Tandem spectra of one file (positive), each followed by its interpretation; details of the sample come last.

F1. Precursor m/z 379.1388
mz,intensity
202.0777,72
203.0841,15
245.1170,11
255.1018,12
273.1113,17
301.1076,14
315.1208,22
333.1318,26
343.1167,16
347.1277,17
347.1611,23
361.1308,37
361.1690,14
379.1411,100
Mass differences fit 2 H2O to 343.1167. No formula scored well. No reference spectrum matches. It comes off at 4.1 min.

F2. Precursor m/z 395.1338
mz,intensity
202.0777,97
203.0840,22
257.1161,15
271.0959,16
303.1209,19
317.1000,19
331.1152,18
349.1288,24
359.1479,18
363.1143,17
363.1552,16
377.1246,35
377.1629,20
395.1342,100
C19H23O9+; most likely C19H22O9 as [M+H]+. No structure assigned. (p = 0.85). It comes off at 4.1 min.
Fragment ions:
  271.0959 = C16H15O4+
  349.1288 = C18H21O7+ (loss of CH2O2)
  395.1342 = C19H23O9+ (precursor)

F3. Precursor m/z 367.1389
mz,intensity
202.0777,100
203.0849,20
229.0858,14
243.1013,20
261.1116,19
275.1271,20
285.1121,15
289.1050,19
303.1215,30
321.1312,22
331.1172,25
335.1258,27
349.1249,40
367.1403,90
C18H23O8+; most likely C18H22O8 as [M+H]+. No structure assigned. (p = 0.86). It comes off at 4.1 min.
Fragment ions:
  229.0858 = C14H13O3+
  243.1013 = C15H15O3+
  261.1116 = C15H17O4+
  275.1271 = C16H19O4+ (loss of C2H4O4)
  285.1121 = C17H17O4+ (loss of CH6O4)
  331.1172 = C18H19O6+ (loss of 2 H2O)
  367.1403 = C18H23O8+ (precursor)

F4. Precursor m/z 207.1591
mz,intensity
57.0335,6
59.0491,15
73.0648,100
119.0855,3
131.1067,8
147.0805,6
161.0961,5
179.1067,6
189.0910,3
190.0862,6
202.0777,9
C10H23O4+; most likely C10H22O4 as [M+H]+. No structure assigned. Class: Organooxygen compounds. A better scan would help confirm this. (p = 0.87). It comes off at 4.2 min.
Fragment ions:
  57.0335 = C3H5O+
  59.0491 = C3H7O+
  73.0648 = C4H9O+
  131.1067 = C7H15O2+ (loss of C3H8O2)
Ranked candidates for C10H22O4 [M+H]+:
  COCC(C)OCC(C)OCC(C)O: 18%
  2-[2-(2-methoxypropoxy)propoxy]propan-1-ol, COC(C)COC(C)COC(C)CO: 3%
  something else: 79%

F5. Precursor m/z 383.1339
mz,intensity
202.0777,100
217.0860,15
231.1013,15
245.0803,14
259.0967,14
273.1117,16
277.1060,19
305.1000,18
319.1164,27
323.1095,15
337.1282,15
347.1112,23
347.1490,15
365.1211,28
Mass differences fit CH2O2 to 337.1282. Ranked ion formulas (unconfirmed): C19H19N4O5+ (score 0.09, explains 67%). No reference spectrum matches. It comes off at 4.2 min.

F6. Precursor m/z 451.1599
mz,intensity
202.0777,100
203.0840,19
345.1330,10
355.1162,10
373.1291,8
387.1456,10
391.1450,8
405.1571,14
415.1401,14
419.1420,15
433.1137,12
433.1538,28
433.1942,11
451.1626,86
No formula scored well. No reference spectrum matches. It comes off at 4.3 min.

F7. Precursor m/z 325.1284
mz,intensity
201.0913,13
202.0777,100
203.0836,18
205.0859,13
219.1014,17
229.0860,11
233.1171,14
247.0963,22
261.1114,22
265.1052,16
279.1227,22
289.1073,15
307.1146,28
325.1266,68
C16H21O7+; most likely C16H20O7 as [M+H]+. No structure assigned. It comes off at 4.3 min.

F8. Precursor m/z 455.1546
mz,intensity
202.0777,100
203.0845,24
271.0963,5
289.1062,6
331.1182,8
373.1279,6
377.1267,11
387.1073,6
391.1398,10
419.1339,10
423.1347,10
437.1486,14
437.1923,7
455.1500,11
Tentative composition C21H27O11+. (p = 0.81). It comes off at 4.3 min.
Fragment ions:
  271.0963 = C16H15O4+
  289.1062 = C16H17O5+
  331.1182 = C18H19O6+
  373.1279 = C20H21O7+ (loss of CH6O4)
  387.1073 = C20H19O8+ (loss of CH8O3)
  391.1398 = C20H23O8+ (loss of CH2O2 + H2O)
  419.1339 = C21H23O9+ (loss of 2 H2O)
  455.1500 = C21H27O11+ (precursor)

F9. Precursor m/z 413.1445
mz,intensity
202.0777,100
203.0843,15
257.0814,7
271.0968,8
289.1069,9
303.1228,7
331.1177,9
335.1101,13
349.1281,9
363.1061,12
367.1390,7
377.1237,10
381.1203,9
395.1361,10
Tentative composition C19H25O10+. (p = 0.79). It comes off at 4.3 min.
Fragment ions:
  271.0968 = C16H15O4+
  289.1069 = C16H17O5+
  303.1228 = C17H19O5+
  331.1177 = C18H19O6+ (loss of CH6O4)
  349.1281 = C18H21O7+ (loss of CH2O2 + H2O)
  367.1390 = C18H23O8+ (loss of CH2O2)
  377.1237 = C19H21O8+ (loss of 2 H2O)

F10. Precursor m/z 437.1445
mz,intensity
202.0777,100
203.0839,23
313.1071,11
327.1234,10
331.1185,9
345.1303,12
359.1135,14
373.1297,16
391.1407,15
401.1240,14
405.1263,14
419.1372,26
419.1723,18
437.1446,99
Tentative composition C21H25O10+. (p = 0.76). It comes off at 4.3 min.
Fragment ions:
  313.1071 = C18H17O5+
  327.1234 = C19H19O5+
  331.1185 = C18H19O6+
  359.1135 = C19H19O7+ (loss of C2H6O3)
  401.1240 = C21H21O8+ (loss of 2 H2O)
  437.1446 = C21H25O10+ (precursor)

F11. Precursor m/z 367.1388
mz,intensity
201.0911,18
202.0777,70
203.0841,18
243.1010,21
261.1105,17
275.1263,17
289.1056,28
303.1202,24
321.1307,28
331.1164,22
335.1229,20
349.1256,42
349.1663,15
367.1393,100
C18H23O8+; most likely C18H22O8 as [M+H]+. No structure assigned. (p = 0.89). It comes off at 4.3 min.
Fragment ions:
  201.0911 = C13H13O2+
  243.1010 = C15H15O3+
  367.1393 = C18H23O8+ (precursor)

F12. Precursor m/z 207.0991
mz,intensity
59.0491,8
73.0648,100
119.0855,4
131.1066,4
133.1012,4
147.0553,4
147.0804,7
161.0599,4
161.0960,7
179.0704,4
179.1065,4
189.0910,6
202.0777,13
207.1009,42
Tentative composition C10H16NaO3+. A better scan would help confirm this. (p = 0.70). It comes off at 4.3 min.
Fragment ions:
  59.0491 = C3H7O+
  73.0648 = C4H9O+
  119.0855 = C9H11+ (loss of CH5NaO3)
  147.0804 = C10H11O+ (loss of H5NaO2)
  207.1009 = C10H16NaO3+ (precursor)

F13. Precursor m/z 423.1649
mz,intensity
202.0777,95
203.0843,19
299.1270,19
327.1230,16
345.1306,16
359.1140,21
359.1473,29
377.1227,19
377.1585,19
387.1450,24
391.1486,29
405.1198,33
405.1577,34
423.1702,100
Mass differences fit CH2O2 to 377.1585, C2H6O to 377.1227. No formula scored well. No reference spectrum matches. It comes off at 4.3 min.

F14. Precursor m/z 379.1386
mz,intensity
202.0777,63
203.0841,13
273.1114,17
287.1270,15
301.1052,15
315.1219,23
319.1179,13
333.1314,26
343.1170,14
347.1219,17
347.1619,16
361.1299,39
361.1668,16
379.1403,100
C19H23O8+; most likely C19H22O8 as [M+H]+. No structure assigned. (p = 0.83). It comes off at 4.3 min.
Fragment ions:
  273.1114 = C16H17O4+
  287.1270 = C17H19O4+ (loss of C2H4O4)
  315.1219 = C18H19O5+ (loss of CH2O2 + H2O)
  319.1179 = C17H19O6+ (loss of C2H4O2)
  343.1170 = C19H19O6+ (loss of 2 H2O)
  379.1403 = C19H23O8+ (precursor)

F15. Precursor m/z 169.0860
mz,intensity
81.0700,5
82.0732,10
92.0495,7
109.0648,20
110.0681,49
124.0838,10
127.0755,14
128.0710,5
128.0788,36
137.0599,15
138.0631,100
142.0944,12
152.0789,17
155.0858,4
C9H13O3+; most likely C9H12O3 as [M+H]+. No structure assigned. Some main peaks are unassigned, so the spectrum may be mixed. It comes off at 4.4 min.

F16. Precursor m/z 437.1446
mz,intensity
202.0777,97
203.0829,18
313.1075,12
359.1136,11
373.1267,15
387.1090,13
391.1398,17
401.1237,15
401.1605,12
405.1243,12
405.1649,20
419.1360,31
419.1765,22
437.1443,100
Tentative composition C21H25O10+. It comes off at 4.4 min.

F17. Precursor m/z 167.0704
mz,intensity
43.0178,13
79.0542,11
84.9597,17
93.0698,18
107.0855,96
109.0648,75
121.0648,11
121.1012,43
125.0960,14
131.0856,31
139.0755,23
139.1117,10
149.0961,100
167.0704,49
C9H11O3+; most likely C9H10O3 as [M+H]+. No structure assigned. (p = 0.81). It comes off at 4.4 min.
Fragment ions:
  43.0178 = C2H3O+
  79.0542 = C6H7+ (loss of C3H4O3)
  93.0698 = C7H9+ (loss of C2H2O3)
  109.0648 = C7H9O+ (loss of C2H2O2)
  121.0648 = C8H9O+ (loss of CH2O2)
  139.0755 = C8H11O2+ (loss of CO)
  167.0704 = C9H11O3+ (precursor)

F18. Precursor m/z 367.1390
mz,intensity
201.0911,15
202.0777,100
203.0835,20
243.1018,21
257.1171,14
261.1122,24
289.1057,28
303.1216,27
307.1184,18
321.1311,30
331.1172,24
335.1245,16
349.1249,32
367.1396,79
C18H23O8+; most likely C18H22O8 as [M+H]+. No structure assigned. (p = 0.88). It comes off at 4.4 min.
Fragment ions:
  201.0911 = C13H13O2+
  243.1018 = C15H15O3+
  257.1171 = C16H17O3+
  261.1122 = C15H17O4+
  307.1184 = C16H19O6+ (loss of C2H4O2)
  331.1172 = C18H19O6+ (loss of 2 H2O)
  367.1396 = C18H23O8+ (precursor)

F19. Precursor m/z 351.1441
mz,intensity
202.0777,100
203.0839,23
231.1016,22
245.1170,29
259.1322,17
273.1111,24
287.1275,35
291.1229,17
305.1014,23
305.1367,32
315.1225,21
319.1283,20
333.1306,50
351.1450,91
C18H23O7+; most likely C18H22O7 as [M+H]+. No structure assigned. (p = 0.84). It comes off at 4.4 min.
Fragment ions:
  231.1016 = C14H15O3+
  245.1170 = C15H17O3+
  259.1322 = C16H19O3+ (loss of C2H4O4)
  287.1275 = C17H19O4+ (loss of CH2O2 + H2O)
  291.1229 = C16H19O5+ (loss of C2H4O2)
  305.1014 = C16H17O6+ (loss of C2H6O)
  315.1225 = C18H19O5+ (loss of 2 H2O)
  351.1450 = C18H23O7+ (precursor)

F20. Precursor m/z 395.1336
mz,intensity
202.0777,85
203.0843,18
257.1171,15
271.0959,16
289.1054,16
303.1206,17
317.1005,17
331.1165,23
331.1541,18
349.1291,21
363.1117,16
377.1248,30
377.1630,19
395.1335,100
C19H23O9+; most likely C19H22O9 as [M+H]+. No structure assigned. (p = 0.84). It comes off at 4.4 min.
Fragment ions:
  257.1171 = C16H17O3+
  271.0959 = C16H15O4+
  349.1291 = C18H21O7+ (loss of CH2O2)
  395.1335 = C19H23O9+ (precursor)

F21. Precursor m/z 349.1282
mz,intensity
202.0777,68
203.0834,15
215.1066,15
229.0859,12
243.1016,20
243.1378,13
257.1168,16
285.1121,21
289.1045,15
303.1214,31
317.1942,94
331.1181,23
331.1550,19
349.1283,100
C18H21O7+; most likely C18H20O7 as [M+H]+. No structure assigned. It comes off at 4.4 min.

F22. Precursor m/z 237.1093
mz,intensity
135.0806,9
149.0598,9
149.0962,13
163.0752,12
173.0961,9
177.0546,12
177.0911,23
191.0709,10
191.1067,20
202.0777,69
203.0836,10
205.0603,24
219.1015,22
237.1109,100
No formula scored well. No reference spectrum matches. It comes off at 4.4 min.

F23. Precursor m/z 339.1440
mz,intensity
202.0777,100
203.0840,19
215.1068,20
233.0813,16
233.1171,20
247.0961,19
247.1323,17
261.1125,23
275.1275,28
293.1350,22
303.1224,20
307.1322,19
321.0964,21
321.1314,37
Mass differences fit 2 H2O to 303.1224, CH2O2 + H2O to 275.1275. No formula scored well. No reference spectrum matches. It comes off at 4.4 min.

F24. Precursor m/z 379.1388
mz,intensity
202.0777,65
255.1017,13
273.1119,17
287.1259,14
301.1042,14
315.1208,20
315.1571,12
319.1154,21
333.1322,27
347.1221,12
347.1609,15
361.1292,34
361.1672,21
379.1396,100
C19H23O8+; most likely C19H22O8 as [M+H]+. No structure assigned. (p = 0.83). It comes off at 4.5 min.
Fragment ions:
  255.1017 = C16H15O3+
  273.1119 = C16H17O4+
  333.1322 = C18H21O6+ (loss of CH2O2)
  379.1396 = C19H23O8+ (precursor)

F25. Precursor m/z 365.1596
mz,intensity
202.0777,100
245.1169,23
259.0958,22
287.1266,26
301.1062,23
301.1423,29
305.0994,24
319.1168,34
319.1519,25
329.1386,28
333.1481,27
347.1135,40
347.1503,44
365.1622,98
Mass differences fit 2 H2O to 329.1386, C2H6O to 319.1168, CH2O2 + H2O to 301.1423. No formula scored well. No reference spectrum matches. It comes off at 4.5 min.

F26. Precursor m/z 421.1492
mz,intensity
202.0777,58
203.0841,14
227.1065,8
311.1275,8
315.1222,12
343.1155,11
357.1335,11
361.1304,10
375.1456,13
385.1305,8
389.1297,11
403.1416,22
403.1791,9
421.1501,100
C21H25O9+; most likely C21H24O9 as [M+H]+. No structure assigned. (p = 0.84). It comes off at 4.5 min.
Fragment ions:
  227.1065 = C15H15O2+
  311.1275 = C19H19O4+
  315.1222 = C18H19O5+
  357.1335 = C20H21O6+ (loss of CH2O2 + H2O)
  421.1501 = C21H25O9+ (precursor)

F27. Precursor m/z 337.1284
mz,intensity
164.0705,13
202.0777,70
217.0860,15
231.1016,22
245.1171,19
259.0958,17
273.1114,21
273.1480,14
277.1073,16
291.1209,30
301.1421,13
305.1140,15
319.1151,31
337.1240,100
Mass differences fit C2H4O2 to 277.1073, CH2O2 + H2O to 273.1114. No formula scored well. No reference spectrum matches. It comes off at 4.5 min.

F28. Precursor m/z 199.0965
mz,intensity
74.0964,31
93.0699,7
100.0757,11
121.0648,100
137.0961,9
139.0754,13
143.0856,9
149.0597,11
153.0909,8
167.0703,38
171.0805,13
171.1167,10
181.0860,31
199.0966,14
C10H15O4+; most likely C10H14O4 as [M+H]+. No structure assigned. (p = 0.88). It comes off at 4.5 min.
Fragment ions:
  93.0699 = C7H9+
  121.0648 = C8H9O+ (loss of C2H6O3)
  137.0961 = C9H13O+ (loss of CH2O3)
  139.0754 = C8H11O2+ (loss of C2H4O2)
  149.0597 = C9H9O2+ (loss of CH6O2)
  153.0909 = C9H13O2+ (loss of CH2O2)
  167.0703 = C9H11O3+ (loss of CH4O)
  181.0860 = C10H13O3+ (loss of H2O)
  199.0966 = C10H15O4+ (precursor)

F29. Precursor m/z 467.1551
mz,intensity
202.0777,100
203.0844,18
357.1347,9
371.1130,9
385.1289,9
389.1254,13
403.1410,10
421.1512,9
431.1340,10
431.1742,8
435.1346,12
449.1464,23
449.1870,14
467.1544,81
Tentative composition C22H27O11+. (p = 0.55). It comes off at 4.5 min.
Fragment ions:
  371.1130 = C20H19O7+ (loss of C2H8O4)
  385.1289 = C21H21O7+ (loss of CH6O4)
  431.1340 = C22H23O9+ (loss of 2 H2O)
  467.1544 = C22H27O11+ (precursor)

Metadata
Listed for the study as a whole: Synechococcus, environmental samples
Acquired on: Orbitrap Exploris 480
Study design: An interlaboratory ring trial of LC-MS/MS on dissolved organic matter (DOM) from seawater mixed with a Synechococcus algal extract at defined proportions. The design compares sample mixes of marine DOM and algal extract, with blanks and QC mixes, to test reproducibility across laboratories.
Sample metadata: material: marine DOM extract only; method: Pos mode, MS2, Orbitrap Exploris 480, C18
Dataset: DOM Interlab Ring Trial LCMS - Lab 26
Repository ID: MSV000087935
